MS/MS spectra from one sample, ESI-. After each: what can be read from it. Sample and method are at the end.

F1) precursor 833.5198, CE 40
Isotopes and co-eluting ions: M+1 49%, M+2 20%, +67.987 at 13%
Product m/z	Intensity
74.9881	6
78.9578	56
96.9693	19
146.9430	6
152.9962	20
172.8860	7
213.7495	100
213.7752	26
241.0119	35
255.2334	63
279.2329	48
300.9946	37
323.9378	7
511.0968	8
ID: Best ion formula, uncertain: C43H78O13P-. tR 6.8 min.

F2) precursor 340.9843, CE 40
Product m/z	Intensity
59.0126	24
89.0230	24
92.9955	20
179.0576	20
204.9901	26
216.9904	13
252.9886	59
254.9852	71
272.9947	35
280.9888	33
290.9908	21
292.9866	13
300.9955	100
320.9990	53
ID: Unassigned. The spectrum may be mixed. tR 6.8 min.

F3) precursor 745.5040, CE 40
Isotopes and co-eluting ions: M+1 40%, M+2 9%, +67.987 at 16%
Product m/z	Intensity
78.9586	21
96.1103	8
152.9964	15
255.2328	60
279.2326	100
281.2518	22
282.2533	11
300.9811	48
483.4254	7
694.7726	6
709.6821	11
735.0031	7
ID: Ion formula C40H74O10P-; adduct and structure open. This scan alone may not settle the call. tR 6.8 min.

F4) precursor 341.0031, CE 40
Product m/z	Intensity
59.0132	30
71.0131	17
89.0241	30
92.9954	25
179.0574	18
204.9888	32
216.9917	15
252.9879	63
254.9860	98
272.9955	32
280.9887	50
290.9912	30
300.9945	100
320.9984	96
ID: Unknown. The spectrum may be mixed. tR 6.8 min.

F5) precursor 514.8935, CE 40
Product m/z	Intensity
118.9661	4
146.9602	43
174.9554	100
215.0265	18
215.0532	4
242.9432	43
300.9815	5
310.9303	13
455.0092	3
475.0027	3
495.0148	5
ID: Reads as inorganic or metal-containing ion. This scan alone may not settle the call. The spectrum may be mixed. tR 6.8 min.

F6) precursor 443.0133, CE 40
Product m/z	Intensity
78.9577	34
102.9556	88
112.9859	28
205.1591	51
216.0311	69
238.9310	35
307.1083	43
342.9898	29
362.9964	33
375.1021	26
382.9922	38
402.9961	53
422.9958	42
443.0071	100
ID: Reads as inorganic or metal-containing ion. This scan alone may not settle the call. The spectrum may be mixed. tR 6.8 min.

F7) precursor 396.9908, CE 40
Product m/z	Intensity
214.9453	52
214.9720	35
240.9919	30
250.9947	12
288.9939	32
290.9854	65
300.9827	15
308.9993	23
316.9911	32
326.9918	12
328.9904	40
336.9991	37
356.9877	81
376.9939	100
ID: Reads as metal adduct ion. The spectrum may be mixed. tR 6.8 min.

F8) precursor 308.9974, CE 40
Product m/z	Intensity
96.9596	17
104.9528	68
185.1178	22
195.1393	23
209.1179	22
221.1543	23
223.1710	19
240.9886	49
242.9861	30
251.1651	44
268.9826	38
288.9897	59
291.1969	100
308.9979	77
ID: Precursor loses HF to 288.9897. The spectrum may be mixed. tR 6.8 min.

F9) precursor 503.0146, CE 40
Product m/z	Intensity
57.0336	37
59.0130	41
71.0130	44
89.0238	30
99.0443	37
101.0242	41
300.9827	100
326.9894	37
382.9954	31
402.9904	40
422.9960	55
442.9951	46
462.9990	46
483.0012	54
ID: No annotation. The spectrum may be mixed. tR 6.8 min.

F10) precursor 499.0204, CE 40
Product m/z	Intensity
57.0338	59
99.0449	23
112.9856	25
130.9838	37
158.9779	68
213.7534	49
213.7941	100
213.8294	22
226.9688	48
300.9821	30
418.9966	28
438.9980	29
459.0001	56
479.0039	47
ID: No confident match or formula. The spectrum may be mixed. tR 6.9 min.

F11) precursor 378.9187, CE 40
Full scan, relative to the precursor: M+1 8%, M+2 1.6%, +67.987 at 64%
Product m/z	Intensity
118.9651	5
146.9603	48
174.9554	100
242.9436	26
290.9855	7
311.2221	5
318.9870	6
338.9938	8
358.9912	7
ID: Reads as inorganic or metal-containing ion. tR 6.9 min.

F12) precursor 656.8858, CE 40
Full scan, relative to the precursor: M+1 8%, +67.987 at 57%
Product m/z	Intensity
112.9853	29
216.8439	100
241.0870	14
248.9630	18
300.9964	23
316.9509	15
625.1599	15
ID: Reads as inorganic or metal-containing ion. tR 6.9 min.

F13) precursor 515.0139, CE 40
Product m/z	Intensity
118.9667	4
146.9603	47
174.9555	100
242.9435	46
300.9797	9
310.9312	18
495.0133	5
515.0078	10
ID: Reads as inorganic or metal-containing ion. The spectrum may be mixed. tR 6.9 min.

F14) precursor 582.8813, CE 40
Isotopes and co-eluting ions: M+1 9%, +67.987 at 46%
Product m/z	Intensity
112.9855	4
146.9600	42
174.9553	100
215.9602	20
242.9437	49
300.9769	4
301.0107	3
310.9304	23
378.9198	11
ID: Reads as inorganic or metal-containing ion. tR 6.9 min.

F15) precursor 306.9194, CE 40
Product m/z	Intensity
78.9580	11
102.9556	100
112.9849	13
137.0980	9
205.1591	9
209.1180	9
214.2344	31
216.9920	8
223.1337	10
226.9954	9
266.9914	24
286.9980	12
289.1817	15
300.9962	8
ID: Reads as inorganic or metal-containing ion. This scan alone may not settle the call. The spectrum may be mixed. tR 6.9 min.

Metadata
Sample origin: Triticum aestivum
Instrument: Thermo Q Exactive HF-X Orbitrap
Material: grain
Method: negative polarity, C18
Extract: 80% methanol
Strain: Zhengmai 7698
Run details: chromatography: Reversed phase; Thermo Hypersil GOLD C18 (100 x 2.1mm, 1.9um); cultivar: ZM7698
Study: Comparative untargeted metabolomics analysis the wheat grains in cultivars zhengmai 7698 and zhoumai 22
